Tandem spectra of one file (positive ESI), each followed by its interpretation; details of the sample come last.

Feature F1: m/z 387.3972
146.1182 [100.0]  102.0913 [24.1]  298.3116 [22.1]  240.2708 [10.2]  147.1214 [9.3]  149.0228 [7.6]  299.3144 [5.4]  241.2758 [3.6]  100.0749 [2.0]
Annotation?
Tentative formulas, best first: C23H51N2O2+, score 0.21. Observed at 34.5 min.

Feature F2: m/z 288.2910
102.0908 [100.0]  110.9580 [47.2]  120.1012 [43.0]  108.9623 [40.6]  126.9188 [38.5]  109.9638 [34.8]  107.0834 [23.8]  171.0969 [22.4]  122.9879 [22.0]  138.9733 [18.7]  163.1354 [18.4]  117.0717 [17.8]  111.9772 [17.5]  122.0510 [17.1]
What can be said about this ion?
Ion formula probably C17H38NO2+. Much of the strong signal is not assigned to this ion. Observed at 34.1 min.

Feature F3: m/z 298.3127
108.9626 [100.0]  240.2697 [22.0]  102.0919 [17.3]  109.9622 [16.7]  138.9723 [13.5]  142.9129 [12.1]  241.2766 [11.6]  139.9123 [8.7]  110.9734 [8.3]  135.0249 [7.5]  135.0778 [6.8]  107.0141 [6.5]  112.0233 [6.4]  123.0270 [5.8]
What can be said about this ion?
Ion formula probably C19H40NO+. This ion alone may not settle the call. Much of the strong signal is not assigned to this ion. Observed at 34.4 min.

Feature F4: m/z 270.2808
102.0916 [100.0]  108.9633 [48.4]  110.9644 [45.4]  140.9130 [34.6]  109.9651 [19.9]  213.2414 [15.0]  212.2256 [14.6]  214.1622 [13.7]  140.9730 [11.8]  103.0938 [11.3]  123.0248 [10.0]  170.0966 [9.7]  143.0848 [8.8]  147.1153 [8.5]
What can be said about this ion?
Ion formula probably C17H36NO+. Much of the strong signal is not assigned to this ion. Observed at 35.9 min.

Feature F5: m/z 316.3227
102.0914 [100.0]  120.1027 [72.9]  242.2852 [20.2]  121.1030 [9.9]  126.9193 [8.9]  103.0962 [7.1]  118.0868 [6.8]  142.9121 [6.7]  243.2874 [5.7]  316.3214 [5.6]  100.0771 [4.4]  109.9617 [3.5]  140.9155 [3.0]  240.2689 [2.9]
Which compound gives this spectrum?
Tentatively 2,3-dihydroxypropyl-dimethyl-tetradecylazanium, CCCCCCCCCCCCCC[N+](C)(C)CC(O)CO or a related isomer (C19H42NO2, [M]+). Class: Organonitrogen compounds. (p = 0.51). Observed at 34.2 min.
Fragment ions: 316.3214 = C19H42NO2+ precursor; 242.2852 = C16H36N+ (C3H6O2 lost); 120.1027 = C5H14NO2+; 118.0868 = C5H12NO2+; 102.0914 = C5H12NO+
Chance of each structure for C19H42NO2 [M]+: 39% 2,3-dihydroxypropyl-dimethyl-tetradecylazanium, CCCCCCCCCCCCCC[N+](C)(C)CC(O)CO; 61% none of these

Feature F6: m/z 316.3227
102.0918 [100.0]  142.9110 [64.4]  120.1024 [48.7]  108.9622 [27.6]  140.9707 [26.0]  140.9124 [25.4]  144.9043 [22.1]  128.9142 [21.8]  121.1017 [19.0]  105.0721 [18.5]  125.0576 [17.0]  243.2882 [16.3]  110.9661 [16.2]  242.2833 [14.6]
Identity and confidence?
Ion formula probably C19H42NO2+. Much of the strong signal is not assigned to this ion. Observed at 34.4 min.

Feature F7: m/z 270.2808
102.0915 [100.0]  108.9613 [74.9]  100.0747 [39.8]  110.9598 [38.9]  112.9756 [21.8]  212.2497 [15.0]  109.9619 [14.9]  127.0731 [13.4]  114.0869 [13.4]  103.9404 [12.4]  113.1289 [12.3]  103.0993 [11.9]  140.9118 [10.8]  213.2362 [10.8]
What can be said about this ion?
Ion formula probably C17H36NO+. Much of the strong signal is not assigned to this ion. Observed at 36.2 min.

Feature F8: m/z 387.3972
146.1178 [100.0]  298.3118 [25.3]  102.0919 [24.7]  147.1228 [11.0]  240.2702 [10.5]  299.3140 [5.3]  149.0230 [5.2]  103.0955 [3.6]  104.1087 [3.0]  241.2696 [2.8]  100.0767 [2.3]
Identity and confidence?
Tentative formulas, best first: C23H51N2O2+, score 0.26. Observed at 34.7 min.

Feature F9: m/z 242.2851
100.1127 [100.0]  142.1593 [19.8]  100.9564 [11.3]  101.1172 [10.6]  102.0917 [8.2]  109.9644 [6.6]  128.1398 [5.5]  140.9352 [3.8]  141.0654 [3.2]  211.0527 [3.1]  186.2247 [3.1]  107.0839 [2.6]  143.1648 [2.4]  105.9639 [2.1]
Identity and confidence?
Ion formula probably C16H36N+. Possibly formed in the source. (p = 0.79). Observed at 34.4 min.
Fragment ions: 142.1593 = C9H20N+; 100.1127 = C6H14N+

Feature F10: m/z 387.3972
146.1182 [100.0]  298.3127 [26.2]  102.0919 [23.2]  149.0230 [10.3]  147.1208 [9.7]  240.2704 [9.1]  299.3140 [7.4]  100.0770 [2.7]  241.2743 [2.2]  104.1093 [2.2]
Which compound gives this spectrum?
Tentative formulas, best first: C23H51N2O2+, score 0.08. Observed at 34.5 min.

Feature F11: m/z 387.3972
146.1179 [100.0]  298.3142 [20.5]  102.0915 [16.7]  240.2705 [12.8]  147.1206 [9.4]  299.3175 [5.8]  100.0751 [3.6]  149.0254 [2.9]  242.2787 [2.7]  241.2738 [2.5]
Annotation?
Tentative formulas, best first: C23H51N2O2+, score 0.12. Observed at 34.9 min.

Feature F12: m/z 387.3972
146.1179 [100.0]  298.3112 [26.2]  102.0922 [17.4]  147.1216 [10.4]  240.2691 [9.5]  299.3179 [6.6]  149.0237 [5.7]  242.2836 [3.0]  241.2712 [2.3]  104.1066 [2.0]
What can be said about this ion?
Tentative formulas, best first: C23H51N2O2+, score 0.18. Observed at 34.8 min.

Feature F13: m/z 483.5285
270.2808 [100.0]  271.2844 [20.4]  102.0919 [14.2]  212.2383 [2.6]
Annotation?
Tentative formulas, best first: C31H67N2O+, score 0.19. Observed at 35.8 min.

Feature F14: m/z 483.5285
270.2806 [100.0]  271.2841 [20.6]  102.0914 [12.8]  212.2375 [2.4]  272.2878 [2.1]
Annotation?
Tentative formulas, best first: C31H67N2O+, score 0.19. Observed at 35.9 min.

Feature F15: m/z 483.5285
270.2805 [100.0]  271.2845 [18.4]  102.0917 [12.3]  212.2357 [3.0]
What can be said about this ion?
Tentative formulas, best first: C31H67N2O+, score 0.10. Observed at 35.6 min.

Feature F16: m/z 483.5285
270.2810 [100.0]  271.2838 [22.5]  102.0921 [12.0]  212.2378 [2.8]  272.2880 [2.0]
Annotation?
Tentative formulas, best first: C31H67N2O+, score 0.20. Observed at 36.3 min.

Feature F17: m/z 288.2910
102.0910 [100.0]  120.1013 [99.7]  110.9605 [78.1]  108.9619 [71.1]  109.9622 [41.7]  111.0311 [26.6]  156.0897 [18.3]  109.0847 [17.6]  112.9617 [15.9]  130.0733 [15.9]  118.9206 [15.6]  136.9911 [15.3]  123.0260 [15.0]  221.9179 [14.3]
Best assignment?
Ion formula probably C17H38NO2+. Much of the strong signal is not assigned to this ion. Observed at 34.2 min.

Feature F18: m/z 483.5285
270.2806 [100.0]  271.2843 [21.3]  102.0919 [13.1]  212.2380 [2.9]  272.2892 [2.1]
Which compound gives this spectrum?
Tentative formulas, best first: C31H67N2O+, score 0.18. Observed at 36.1 min.

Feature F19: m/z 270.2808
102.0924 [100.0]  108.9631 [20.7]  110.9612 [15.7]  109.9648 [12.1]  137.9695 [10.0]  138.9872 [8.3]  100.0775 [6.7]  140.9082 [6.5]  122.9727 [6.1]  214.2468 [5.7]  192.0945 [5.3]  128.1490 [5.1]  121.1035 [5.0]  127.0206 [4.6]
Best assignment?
Ion formula probably C17H36NO+. (p = 0.59). Observed at 36.0 min.
Fragment ions: 102.0924 = C5H12NO+

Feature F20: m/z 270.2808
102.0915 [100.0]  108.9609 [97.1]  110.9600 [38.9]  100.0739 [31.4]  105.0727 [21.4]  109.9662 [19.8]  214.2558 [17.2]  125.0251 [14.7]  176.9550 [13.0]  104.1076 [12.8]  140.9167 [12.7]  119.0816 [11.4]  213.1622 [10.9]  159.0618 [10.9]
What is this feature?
Ion formula probably C17H36NO+. Much of the strong signal is not assigned to this ion. Observed at 35.8 min.

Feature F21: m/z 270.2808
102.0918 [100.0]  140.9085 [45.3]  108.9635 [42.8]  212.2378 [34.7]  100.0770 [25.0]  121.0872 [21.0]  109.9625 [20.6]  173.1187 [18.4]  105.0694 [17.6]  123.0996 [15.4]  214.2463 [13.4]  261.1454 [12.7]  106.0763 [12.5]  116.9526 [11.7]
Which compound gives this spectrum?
Ion formula probably C17H36NO+. Much of the strong signal is not assigned to this ion. Observed at 36.2 min.

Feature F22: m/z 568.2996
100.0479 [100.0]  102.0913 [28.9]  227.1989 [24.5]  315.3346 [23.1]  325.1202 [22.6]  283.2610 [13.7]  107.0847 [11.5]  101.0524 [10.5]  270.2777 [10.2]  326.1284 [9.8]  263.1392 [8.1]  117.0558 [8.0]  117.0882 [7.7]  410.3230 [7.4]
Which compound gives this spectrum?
Not annotated. Observed at 35.7 min.

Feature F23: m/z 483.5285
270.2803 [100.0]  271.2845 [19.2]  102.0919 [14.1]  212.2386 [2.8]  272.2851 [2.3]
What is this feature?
Tentative formulas, best first: C31H67N2O+, score 0.19. Observed at 35.7 min.

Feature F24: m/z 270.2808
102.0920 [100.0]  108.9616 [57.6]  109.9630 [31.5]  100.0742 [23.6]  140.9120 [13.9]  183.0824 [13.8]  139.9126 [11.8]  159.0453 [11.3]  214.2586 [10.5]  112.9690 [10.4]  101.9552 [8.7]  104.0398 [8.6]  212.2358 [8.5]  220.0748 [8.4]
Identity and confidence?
Ion formula probably C17H36NO+. Much of the strong signal is not assigned to this ion. Observed at 35.8 min.

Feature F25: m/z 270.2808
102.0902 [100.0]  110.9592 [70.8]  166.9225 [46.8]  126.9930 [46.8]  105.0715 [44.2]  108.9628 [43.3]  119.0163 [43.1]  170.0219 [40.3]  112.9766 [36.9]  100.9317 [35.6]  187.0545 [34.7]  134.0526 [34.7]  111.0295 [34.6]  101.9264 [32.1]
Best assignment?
Ion formula probably C17H36NO+. This ion alone may not settle the call. Much of the strong signal is not assigned to this ion. Observed at 34.2 min.

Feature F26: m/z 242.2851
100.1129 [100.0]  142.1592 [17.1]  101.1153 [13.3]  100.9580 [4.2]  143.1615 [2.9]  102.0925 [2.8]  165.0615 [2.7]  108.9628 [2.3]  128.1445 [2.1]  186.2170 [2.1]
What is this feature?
Tentative formulas, best first: C16H36N+, score 0.52. If C16H36N+: main product ions: 142.1592 C9H20N+, 100.1129 C6H14N+. Observed at 34.7 min.

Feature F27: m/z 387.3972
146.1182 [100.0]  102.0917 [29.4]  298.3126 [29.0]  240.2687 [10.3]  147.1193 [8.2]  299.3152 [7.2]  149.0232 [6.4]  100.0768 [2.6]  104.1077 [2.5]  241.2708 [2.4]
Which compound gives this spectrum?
Tentative formulas, best first: C23H51N2O2+, score 0.14. Observed at 34.6 min.

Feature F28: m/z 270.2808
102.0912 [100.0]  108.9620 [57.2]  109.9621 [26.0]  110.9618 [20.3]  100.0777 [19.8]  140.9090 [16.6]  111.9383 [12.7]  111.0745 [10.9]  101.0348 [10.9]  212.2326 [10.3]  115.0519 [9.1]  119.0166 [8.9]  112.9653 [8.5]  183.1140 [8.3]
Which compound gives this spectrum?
Ion formula probably C17H36NO+. Much of the strong signal is not assigned to this ion. Observed at 35.7 min.

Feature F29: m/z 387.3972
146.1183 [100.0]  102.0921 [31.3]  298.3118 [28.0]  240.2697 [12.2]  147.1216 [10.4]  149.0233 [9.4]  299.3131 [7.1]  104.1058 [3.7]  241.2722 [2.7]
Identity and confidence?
Tentative formulas, best first: C23H51N2O2+, score 0.24. Observed at 34.4 min.

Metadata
Instrument: 6530 QTOF/MS
Run type: blank
Data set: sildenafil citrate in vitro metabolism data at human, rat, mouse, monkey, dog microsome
Keywords: sildenafil, liver microsome, metabolite, metabolism
